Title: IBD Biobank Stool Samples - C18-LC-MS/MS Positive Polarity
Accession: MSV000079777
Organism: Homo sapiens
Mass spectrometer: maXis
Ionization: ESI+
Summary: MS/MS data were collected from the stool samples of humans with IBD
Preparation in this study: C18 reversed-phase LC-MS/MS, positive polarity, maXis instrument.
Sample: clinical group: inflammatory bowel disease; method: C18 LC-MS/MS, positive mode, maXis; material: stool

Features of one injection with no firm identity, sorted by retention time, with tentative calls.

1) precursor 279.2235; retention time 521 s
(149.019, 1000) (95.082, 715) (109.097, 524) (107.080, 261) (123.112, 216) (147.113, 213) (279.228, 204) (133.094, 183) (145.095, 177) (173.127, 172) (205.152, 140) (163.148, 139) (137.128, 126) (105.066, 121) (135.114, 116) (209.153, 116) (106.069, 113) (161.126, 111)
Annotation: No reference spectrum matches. No confident formula.

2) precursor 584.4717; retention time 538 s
(133.086, 1000) [C6H13O3+] (177.112, 685) [C8H17O4+] (371.227, 587) [C16H35O9+] (221.137, 369) [C10H21O5+] (327.200, 287) [C14H31O8+] (283.175, 168) [C12H27O7+] (179.127, 145) [C8H19O4+] (178.113, 142) (127.110, 133) (239.148, 128) [C10H23O6+] (267.161, 120) (523.581, 114) (285.135, 111) (525.171, 111) (386.058, 107) (565.374, 105) (177.151, 101) [C12H19N+•] (287.945, 99)
Annotation: Likely CCCCCCCCCCCCCCOCCOCCOCCOCCOCCOCCOCCOCCO or a close isomer (C30H62O9, [M+NH4]+). Class: Organooxygen compounds.
Ranked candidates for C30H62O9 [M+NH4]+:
  CCCCCCCCCCCCCCOCCOCCOCCOCCOCCOCCOCCOCCO, p=0.70
  not listed, p=0.30

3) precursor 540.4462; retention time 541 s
(327.200, 1000) [C14H31O8+] (133.086, 987) (177.113, 871) (284.944, 154) (328.199, 154) (283.174, 142) [C12H27O7+] (239.152, 139) [C13H21NO3+•] (221.138, 132) (403.186, 127) (242.039, 126) (216.984, 124) (111.121, 115) (214.948, 114) (173.071, 111) (211.173, 108) (243.088, 107) (497.229, 104) (205.054, 102)
Annotation: Likely formula C28H58O8 ([M+NH4]+, ion C28H62NO8+). Class: Organooxygen compounds.
Ranked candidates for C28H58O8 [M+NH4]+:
  CCCCCCCCCCCCCCOCCOCCOCCOCCOCCOCCOCCO, p=0.43
  not listed, p=0.57

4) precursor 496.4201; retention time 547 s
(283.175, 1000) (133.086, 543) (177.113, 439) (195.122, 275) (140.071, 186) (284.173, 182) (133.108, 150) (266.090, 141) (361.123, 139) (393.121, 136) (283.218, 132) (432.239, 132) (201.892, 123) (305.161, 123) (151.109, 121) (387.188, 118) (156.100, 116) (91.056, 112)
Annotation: Best ion formula, uncertain: C26H58NO7+.

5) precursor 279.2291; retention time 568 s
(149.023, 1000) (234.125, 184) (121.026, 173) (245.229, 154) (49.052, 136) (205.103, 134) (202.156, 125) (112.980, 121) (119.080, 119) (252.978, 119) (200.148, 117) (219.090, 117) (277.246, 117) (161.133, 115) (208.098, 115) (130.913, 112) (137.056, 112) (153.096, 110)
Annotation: Best ion formula, uncertain: C18H31O2+. A better scan would help confirm this. Some main peaks are unassigned, so the spectrum may be mixed.

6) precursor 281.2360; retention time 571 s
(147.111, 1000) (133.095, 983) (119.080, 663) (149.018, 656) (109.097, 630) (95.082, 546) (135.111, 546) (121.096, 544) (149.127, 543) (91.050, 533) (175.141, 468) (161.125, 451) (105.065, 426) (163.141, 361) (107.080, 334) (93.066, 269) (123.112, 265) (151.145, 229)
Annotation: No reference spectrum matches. No confident formula.

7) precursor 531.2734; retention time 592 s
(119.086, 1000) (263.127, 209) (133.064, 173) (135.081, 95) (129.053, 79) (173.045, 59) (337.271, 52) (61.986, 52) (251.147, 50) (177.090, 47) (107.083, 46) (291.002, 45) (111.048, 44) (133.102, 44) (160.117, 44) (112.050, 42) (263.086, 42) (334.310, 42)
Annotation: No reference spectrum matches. No confident formula. Fragments with one fitting formula: 135.081 C9H11O+, 119.086 C9H11+.

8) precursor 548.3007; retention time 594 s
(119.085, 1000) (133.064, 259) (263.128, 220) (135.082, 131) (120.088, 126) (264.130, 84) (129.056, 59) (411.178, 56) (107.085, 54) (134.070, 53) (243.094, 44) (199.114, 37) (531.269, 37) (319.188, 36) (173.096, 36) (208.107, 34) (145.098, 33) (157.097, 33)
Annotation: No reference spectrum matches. No confident formula. Fragments with one fitting formula: 119.085 C9H11+, 107.085 C8H11+.

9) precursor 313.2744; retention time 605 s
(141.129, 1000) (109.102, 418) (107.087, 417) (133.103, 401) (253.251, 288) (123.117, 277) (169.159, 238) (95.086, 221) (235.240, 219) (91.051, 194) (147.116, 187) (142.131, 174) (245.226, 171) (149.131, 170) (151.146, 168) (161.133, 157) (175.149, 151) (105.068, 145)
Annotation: Best ion formula, uncertain: C19H37O3+. A better scan would help confirm this.

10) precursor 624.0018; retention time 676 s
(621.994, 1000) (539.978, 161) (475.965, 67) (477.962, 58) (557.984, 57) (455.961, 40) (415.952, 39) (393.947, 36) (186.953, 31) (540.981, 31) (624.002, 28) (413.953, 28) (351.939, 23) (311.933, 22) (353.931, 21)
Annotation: Likely inorganic or metal-containing ion.

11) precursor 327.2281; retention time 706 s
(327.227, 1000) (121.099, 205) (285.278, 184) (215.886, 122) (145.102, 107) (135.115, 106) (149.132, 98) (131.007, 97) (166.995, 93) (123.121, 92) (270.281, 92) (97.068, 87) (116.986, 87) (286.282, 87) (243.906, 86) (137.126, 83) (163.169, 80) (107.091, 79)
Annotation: Best ion formula, uncertain: C20H32NaO2+.

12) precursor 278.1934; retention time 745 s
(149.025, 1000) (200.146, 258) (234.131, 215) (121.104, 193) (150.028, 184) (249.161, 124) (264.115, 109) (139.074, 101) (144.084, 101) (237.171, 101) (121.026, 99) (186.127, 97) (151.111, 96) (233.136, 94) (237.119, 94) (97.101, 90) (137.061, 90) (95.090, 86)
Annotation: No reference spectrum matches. Formula candidates: C17H28NS+, score 0.15. Precursor loses C6H6 to 200.146. Fragments with one fitting formula: 97.101 C7H13+.

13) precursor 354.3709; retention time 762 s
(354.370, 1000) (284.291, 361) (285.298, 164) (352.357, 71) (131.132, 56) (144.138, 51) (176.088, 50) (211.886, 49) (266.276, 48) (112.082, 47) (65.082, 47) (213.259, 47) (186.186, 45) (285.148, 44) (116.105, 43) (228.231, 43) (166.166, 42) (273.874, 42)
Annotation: Likely formula C23H47NO ([M+H]+, ion C23H48NO+).

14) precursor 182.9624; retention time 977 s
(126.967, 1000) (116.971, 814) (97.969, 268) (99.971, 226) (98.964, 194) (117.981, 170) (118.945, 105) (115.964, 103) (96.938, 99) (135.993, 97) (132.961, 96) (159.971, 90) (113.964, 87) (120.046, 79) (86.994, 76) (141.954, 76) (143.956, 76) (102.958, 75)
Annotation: Likely inorganic or metal-containing ion.

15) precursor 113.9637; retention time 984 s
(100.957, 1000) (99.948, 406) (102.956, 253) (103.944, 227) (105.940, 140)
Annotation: Likely inorganic or metal-containing ion.
